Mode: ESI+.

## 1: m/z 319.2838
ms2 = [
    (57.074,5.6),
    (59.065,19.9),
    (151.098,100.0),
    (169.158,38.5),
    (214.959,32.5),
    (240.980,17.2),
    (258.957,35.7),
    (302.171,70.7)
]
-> Tentative composition C18H39O4+. This scan alone may not settle the call. RT = 111 s

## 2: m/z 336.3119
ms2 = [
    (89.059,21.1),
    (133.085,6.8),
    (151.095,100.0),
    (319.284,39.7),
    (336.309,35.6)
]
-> Likely Triethylene Glycol Monododecyl Ether, CCCCCCCCCCCCOCCOCCOCCO or a close isomer (C18H38O4, [M+NH4]+). Likely class: Organooxygen compounds. Confidence 0.80. RT = 111 s.
Annotated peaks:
  151.095 C6H15O4+
  319.284 C18H39O4+ loss of NH3
  336.309 C18H42NO4+ precursor
Chance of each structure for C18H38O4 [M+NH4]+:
  80% Triethylene Glycol Monododecyl Ether, CCCCCCCCCCCCOCCOCCOCCO
  3% 2-[2-[2-(10-methylundecoxy)ethoxy]ethoxy]ethanol, CC(C)CCCCCCCCCOCCOCCOCCO
  17% other

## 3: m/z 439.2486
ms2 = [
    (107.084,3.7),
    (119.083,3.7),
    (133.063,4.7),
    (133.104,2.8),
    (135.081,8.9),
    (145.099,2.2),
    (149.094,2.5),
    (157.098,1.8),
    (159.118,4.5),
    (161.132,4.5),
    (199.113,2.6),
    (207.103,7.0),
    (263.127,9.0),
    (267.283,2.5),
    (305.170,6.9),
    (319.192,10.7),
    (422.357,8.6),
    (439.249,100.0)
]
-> Fragments with one fitting formula: 161.132 C12H17+, 135.081 C9H11O+. RT = 111 s

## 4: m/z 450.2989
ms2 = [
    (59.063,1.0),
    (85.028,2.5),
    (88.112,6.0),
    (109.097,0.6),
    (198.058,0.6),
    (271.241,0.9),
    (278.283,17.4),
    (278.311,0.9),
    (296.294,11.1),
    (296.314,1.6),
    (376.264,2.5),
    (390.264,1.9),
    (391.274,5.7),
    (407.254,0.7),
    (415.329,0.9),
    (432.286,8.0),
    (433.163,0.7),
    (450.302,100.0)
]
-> Precursor loses H2O to 432.286. Fragments with one fitting formula: 88.112 C5H14N+, 85.028 C4H5O2+. RT = 112 s

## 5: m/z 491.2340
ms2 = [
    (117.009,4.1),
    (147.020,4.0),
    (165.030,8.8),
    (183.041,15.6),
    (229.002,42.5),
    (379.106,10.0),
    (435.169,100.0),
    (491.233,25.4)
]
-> Tentative composition C23H41O7P2+. Likely class: Benzene and substituted derivatives. Confidence 0.59. RT = 114 s.
Annotated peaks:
  147.020 C5H8O3P+
  165.030 C5H10O4P+
  229.002 C5H11O6P2+
  379.106 C15H25O7P2+
  435.169 C19H33O7P2+ loss of C4H8
  491.233 C23H41O7P2+ precursor

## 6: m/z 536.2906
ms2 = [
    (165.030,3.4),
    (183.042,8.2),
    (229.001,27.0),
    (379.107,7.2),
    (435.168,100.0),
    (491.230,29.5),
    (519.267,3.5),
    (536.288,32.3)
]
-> Precursor loses C2H7N to 491.230. RT = 114 s

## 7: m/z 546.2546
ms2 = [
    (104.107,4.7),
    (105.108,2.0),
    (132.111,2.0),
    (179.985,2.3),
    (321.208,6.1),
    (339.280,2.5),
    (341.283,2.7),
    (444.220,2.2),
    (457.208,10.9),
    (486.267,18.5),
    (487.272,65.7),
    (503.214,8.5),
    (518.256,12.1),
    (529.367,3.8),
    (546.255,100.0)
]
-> Precursor loses CO to 518.256. Fragments with one fitting formula: 104.107 C5H14NO+. RT = 115 s

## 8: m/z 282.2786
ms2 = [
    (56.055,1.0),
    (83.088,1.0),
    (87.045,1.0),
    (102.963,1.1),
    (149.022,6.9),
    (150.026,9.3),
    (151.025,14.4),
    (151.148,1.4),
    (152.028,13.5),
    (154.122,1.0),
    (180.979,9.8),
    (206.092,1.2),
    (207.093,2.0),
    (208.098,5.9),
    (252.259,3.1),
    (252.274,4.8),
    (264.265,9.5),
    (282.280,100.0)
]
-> Tentative composition C18H36NO+. RT = 118 s

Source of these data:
Organism: Mus musculus
Run details: material: sciatic nerve; strain: C57BL/6; treatment: control diet; time: 24 weeks of age
Project: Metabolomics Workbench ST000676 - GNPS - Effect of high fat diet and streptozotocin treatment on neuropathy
